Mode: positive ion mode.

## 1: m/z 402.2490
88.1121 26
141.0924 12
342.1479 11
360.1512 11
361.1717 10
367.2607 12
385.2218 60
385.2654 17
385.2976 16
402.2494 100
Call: Ranked ion formulas (unconfirmed): C20H36NO7+, score 0.65. Under C20H36NO7+: fragment formulas: 385.2218 C20H33O7+, 141.0924 C8H13O2+. It comes off at 44 s.

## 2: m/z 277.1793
98.9771 20
137.0616 13
157.0176 17
158.9960 6
165.0546 15 (C9H9O3+)
175.1116 6 (C12H15O+)
193.1219 7 (C12H17O2+ (C5H8O lost))
216.9992 5
221.1172 70 (C13H17O3+ (C4H8 lost))
277.1796 100 (precursor)
Call: Best ion formula, uncertain: C17H25O3+. A better scan would help confirm this. Confidence 0.78. It comes off at 46 s.

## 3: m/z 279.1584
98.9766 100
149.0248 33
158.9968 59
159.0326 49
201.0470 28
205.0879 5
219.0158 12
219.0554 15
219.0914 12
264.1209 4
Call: Reads as calcium adduct ion (CaC10H27N2O4+). Confidence 0.73. It comes off at 54 s.

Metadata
Sample origin: Mus musculus
Health: control
Material: plasma
Genotype: db/m
Enos background: +/+
Title: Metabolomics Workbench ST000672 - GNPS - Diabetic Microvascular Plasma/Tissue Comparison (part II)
Tags: Metabolomics Workbench, ST000672, MS analysis
MassIVE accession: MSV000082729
